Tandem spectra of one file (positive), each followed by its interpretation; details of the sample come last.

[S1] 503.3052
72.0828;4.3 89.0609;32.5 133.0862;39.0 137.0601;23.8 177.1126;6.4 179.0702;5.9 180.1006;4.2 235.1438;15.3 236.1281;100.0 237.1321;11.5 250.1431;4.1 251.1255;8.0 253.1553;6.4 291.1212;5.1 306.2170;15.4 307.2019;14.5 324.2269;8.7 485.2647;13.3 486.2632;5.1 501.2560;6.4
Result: [M+H]+ of C22H46O12, probably undecaethylene glycol, OCCOCCOCCOCCOCCOCCOCCOCCOCCOCCOCCO. tR 3.2 min.
Peaks:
  251.1255 = C14H19O4+
  179.0702 = C10H11O3+
  177.1126 = C8H17O4+
  137.0601 = C8H9O2+
  133.0862 = C6H13O3+
  89.0609 = C4H9O2+
Possible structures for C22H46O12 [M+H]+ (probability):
  undecaethylene glycol, OCCOCCOCCOCCOCCOCCOCCOCCOCCOCCOCCO, p=85%
  other, p=15%

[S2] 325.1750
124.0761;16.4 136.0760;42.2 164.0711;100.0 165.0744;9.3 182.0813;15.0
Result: Tentative composition C16H25N2O5+. The call may need more than this one scan. tR 3.2 min.
Peaks:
  182.0813 = C9H12NO3+
  164.0711 = C9H10NO2+
  136.0760 = C8H10NO+
  124.0761 = C7H10NO+

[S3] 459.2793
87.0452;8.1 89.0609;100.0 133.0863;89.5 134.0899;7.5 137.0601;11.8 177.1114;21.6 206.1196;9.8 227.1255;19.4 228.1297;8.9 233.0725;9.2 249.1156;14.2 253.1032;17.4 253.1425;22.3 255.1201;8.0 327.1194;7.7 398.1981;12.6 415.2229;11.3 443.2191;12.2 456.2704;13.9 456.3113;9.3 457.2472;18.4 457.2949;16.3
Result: [M+H]+ of C20H42O11, probably decaethylene glycol, OCCOCCOCCOCCOCCOCCOCCOCCOCCOCCO. tR 3.1 min.
Peaks:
  415.2229 = C17H35O11+ (C3H8 lost)
  249.1156 = C14H17O4+
  227.1255 = C12H19O4+
  177.1114 = C8H17O4+
  137.0601 = C8H9O2+
  133.0863 = C6H13O3+
  89.0609 = C4H9O2+
  87.0452 = C4H7O2+
Possible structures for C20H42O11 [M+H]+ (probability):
  decaethylene glycol, OCCOCCOCCOCCOCCOCCOCCOCCOCCOCCO, p=82%
  other, p=18%

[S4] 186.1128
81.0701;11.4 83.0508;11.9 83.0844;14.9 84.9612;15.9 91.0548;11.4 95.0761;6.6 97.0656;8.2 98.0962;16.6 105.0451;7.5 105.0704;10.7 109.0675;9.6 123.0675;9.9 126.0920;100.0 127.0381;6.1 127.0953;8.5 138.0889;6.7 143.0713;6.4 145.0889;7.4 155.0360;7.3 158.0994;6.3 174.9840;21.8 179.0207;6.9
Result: Ion C9H16NO3+, likely [M+H]+ of C9H15NO3; structure open. tR 3.0 min.
Peaks:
  143.0713 = C7H11O3+ (C2H5N lost)
  127.0381 = C6H7O3+ (C3H9N lost)
  126.0920 = C7H12NO+ (C2H4O2 lost)
  105.0704 = C8H9+ (CH7NO3 lost)
  98.0962 = C6H12N+ (C3H4O3 lost)
  97.0656 = C6H9O+ (C3H7NO2 lost)
  91.0548 = C7H7+ (C2H9NO3 lost)
  83.0844 = C6H11+
  83.0508 = C5H7O+
  81.0701 = C6H9+

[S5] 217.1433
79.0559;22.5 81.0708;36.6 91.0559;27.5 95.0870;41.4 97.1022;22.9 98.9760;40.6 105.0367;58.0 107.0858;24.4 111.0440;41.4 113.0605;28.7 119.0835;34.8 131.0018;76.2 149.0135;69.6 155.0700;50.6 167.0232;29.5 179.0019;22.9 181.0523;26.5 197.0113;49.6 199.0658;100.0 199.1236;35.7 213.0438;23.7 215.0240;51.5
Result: Tentative composition C11H21O4+. Some main peaks are unassigned, so the spectrum may be mixed. tR 3.0 min.

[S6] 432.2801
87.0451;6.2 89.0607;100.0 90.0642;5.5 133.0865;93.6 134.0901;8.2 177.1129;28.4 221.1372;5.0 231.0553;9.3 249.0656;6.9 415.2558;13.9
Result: [M+NH4]+ of C18H38O10, probably Nonaethylene glycol, OCCOCCOCCOCCOCCOCCOCCOCCOCCO. Likely class: Organooxygen compounds. tR 3.0 min.
Peaks:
  415.2558 = C18H39O10+ (NH3 lost)
  221.1372 = C10H21O5+
  177.1129 = C8H17O4+
  133.0865 = C6H13O3+
  89.0607 = C4H9O2+
  87.0451 = C4H7O2+
Possible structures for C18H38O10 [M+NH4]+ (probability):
  Nonaethylene glycol, OCCOCCOCCOCCOCCOCCOCCOCCOCCO, p=86%
  other, p=14%

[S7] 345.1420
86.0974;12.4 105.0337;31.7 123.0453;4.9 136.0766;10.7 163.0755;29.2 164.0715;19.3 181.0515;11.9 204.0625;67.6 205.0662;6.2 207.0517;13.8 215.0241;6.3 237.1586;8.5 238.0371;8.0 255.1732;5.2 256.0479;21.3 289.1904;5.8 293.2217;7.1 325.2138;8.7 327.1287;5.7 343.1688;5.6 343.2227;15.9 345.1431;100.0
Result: By mass alone: 86.0974 C5H12N+. Often a marker: 86.0974 (leucine or isoleucine immonium); isomers are possible. Ranked ion formulas (unconfirmed): C13H21N4O7+ (73% of fragment height). tR 3.2 min.

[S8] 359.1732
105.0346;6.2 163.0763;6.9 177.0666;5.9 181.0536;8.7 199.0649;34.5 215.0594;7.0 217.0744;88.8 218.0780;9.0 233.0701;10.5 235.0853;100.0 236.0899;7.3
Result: Ranked ion formulas (unconfirmed): C18H23N4O4+ (97% of fragment height); C15H27N4O4S+ (94% of fragment height). tR 3.1 min.

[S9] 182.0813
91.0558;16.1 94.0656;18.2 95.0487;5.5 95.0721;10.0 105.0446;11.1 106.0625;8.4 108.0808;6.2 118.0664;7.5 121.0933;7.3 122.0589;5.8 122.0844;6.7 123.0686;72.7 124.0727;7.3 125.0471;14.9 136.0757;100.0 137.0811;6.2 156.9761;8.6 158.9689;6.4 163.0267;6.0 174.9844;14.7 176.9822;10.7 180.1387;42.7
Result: Ion C9H12NO3+, likely [M+H]+ of C9H11NO3; structure open. tR 3.2 min.
Peaks:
  136.0757 = C8H10NO+ (CH2O2 lost)
  122.0589 = C7H8NO+ (C2H4O2 lost)
  118.0664 = C8H8N+ (CH2O2 + H2O lost)
  108.0808 = C7H10N+ (C2H2O3 lost)
  95.0487 = C6H7O+ (C3H5NO2 lost)
  94.0656 = C6H8N+ (C3H4O3 lost)
  91.0558 = C7H7+ (C2H5NO3 lost)

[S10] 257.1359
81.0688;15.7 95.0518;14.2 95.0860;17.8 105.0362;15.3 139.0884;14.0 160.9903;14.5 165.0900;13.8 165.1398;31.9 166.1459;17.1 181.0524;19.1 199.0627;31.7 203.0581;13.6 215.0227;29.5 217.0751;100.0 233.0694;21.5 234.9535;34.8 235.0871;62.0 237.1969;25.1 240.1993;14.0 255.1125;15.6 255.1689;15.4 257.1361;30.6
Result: By mass alone: 165.1398 C10H17N2+. tR 3.0 min.

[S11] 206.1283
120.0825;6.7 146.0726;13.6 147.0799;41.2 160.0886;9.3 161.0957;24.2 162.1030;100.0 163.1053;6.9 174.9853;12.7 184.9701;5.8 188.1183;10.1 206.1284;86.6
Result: [M+H]+ of C11H15N3O; best candidate, uncertain: 2-(2-amino-5,6-dimethylbenzimidazol-1-yl)ethanol, Cc1cc2nc(N)n(CCO)c2cc1C. Likely class: Benzimidazoles. tR 2.9 min.
Peaks:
  206.1284 = C11H16N3O+ (precursor)
  188.1183 = C11H14N3+ (H2O lost)
  162.1030 = C9H12N3+ (C2H4O lost)
  147.0799 = C10H11O+ (CH5N3 lost)
  146.0726 = C8H8N3+ (C3H8O lost)
  120.0825 = C8H10N+ (C3H6N2O lost)
Possible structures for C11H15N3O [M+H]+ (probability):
  2-(2-amino-5,6-dimethylbenzimidazol-1-yl)ethanol, Cc1cc2nc(N)n(CCO)c2cc1C, p=66%
  other, p=34%

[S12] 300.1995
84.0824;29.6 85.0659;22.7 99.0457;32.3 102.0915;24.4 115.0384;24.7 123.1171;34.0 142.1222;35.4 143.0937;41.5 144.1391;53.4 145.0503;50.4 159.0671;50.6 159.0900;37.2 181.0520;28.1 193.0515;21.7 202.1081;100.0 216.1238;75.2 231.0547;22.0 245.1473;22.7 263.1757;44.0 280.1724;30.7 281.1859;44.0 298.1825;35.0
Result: Tentative composition C12H30NO7+. The call may need more than this one scan. tR 2.9 min.
Peaks:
  216.1238 = C10H18NO4+ (C2H12O3 lost)
  202.1081 = C9H16NO4+ (C3H14O3 lost)
  159.0671 = C7H11O4+
  145.0503 = C6H9O4+
  123.1171 = C9H15+
  115.0384 = C5H7O3+
  99.0457 = C5H7O2+
  85.0659 = C5H9O+

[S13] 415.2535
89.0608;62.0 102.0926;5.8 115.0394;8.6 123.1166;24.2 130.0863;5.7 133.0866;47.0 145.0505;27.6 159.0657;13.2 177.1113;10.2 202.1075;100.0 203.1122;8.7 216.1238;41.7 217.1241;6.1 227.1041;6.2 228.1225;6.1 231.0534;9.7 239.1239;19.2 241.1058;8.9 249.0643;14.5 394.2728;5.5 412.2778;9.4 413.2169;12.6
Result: Tentative composition C18H39O10+. Some main peaks are unassigned, so the spectrum may be mixed. tR 3.0 min.

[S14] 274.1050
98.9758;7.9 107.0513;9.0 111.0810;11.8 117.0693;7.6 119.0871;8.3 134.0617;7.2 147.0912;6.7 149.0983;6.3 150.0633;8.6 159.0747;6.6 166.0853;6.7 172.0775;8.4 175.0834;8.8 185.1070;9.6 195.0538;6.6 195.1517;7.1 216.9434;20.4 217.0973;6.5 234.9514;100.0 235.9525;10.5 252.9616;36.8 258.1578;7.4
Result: Composition C13H17NNaO4+; not identified further. Another ion of the same compound would help confirm this. Some main peaks are unassigned, so the spectrum may be mixed. tR 2.9 min.

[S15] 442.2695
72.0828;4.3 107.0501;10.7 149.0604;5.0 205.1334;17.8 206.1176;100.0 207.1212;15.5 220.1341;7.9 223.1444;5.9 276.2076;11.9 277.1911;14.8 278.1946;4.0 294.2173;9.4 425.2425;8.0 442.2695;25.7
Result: Ion C25H36N3O4+, likely [M+H]+ of C25H35N3O4; structure open. Likely class: Phenols. tR 3.1 min.
Peaks:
  442.2695 = C25H36N3O4+ (precursor)
  425.2425 = C25H33N2O4+ (NH3 lost)
  294.2173 = C16H28N3O2+
  277.1911 = C16H25N2O2+
  276.2076 = C16H26N3O+
  223.1444 = C12H19N2O2+
  220.1341 = C13H18NO2+
  206.1176 = C12H16NO2+
  205.1334 = C12H17N2O+
  149.0604 = C9H9O2+
  107.0501 = C7H7O+
  72.0828 = C4H10N+
Possible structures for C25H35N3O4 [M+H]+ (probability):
  NCCCCN(CCCNC(=O)CCc1ccc(O)cc1)C(=O)CCc1ccc(O)cc1 (in silico), p=11%
  O=C(CCc1ccc(O)cc1)NCCCCNCCCNC(=O)CCc1ccc(O)cc1 (in silico), p=5%
  other, p=84%

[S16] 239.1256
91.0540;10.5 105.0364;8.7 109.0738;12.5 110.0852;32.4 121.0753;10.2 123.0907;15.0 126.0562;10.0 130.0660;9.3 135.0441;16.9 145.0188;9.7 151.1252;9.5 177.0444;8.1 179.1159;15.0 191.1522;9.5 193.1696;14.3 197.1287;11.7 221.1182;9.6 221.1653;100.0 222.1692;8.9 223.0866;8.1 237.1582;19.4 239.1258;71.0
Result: Tentative composition C13H19O4+. A better scan would help confirm this. Some main peaks are unassigned, so the spectrum may be mixed. tR 2.9 min.

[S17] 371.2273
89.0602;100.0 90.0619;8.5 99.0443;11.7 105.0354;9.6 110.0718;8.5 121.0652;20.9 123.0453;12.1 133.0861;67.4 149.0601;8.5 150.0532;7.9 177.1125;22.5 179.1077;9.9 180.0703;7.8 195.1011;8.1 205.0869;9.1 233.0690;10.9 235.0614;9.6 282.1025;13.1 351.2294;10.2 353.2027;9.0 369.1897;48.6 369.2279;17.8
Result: [M+H]+ of C16H34O9; best candidate, uncertain: Octaethylene glycol, OCCOCCOCCOCCOCCOCCOCCOCCO. A better scan would help confirm this. tR 2.8 min.
Peaks:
  195.1011 = C11H15O3+
  179.1077 = C11H15O2+
  177.1125 = C8H17O4+
  149.0601 = C9H9O2+
  133.0861 = C6H13O3+
  123.0453 = C7H7O2+
  121.0652 = C8H9O+
  105.0354 = C7H5O+
  99.0443 = C5H7O2+
  89.0602 = C4H9O2+
Possible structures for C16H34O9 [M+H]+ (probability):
  Octaethylene glycol, OCCOCCOCCOCCOCCOCCOCCOCCO, p=64%
  other, p=36%

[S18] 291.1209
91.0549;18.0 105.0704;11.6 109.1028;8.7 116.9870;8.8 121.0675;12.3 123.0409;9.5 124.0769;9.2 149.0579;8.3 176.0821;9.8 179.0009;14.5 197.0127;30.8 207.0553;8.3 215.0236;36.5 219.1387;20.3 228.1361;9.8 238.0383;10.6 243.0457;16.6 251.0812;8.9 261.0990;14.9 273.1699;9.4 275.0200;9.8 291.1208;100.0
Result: By mass alone: 109.1028 C8H13+. tR 3.2 min.

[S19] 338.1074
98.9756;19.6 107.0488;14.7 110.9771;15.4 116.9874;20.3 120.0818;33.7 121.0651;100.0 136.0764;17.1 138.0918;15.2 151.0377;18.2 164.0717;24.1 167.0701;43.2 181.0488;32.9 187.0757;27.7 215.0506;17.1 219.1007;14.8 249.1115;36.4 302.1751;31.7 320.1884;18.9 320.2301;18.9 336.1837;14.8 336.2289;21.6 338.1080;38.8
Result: Ranked ion formulas (unconfirmed): C16H20NO5S+ (77% of fragment height). tR 3.3 min.

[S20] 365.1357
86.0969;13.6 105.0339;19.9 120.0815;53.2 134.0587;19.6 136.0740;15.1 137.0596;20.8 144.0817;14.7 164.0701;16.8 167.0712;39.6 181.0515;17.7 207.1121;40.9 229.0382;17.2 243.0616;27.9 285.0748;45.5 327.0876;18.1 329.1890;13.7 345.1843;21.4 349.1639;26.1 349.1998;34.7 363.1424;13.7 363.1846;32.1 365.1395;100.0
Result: By mass alone: 120.0815 C8H10N+, 86.0969 C5H12N+. Often a marker: 120.0815 (phenylalanine immonium), 86.0969 (leucine or isoleucine immonium); isomers are possible. Ranked ion formulas (unconfirmed): C17H21N2O7+ (67% of fragment height). tR 3.2 min.

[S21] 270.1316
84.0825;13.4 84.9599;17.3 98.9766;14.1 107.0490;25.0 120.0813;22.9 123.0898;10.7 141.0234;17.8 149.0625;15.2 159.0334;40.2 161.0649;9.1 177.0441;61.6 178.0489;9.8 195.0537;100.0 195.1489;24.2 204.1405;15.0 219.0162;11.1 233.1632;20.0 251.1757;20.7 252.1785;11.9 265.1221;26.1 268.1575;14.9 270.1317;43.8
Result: Tentative composition C13H20NO5+. A better scan would help confirm this. Some main peaks are unassigned, so the spectrum may be mixed. tR 2.9 min.

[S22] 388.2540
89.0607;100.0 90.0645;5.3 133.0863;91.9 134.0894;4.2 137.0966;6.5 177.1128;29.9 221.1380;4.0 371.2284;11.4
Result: [M+NH4]+ of C16H34O9, probably Octaethylene glycol, OCCOCCOCCOCCOCCOCCOCCOCCO. Likely class: Organooxygen compounds. tR 2.8 min.
Peaks:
  371.2284 = C16H35O9+ (NH3 lost)
  177.1128 = C8H17O4+
  137.0966 = C9H13O+
  133.0863 = C6H13O3+
  89.0607 = C4H9O2+
Possible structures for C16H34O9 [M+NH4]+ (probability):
  Octaethylene glycol, OCCOCCOCCOCCOCCOCCOCCOCCO, p=87%
  other, p=13%

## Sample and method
Sample origin: Homo sapiens
MS platform: impact
Preparation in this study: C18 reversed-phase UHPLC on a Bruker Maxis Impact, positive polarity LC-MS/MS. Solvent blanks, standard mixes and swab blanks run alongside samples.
Sample metadata: material: Stool; method: C18 RP-UHPLC, positive mode, Bruker Maxis Impact
Title: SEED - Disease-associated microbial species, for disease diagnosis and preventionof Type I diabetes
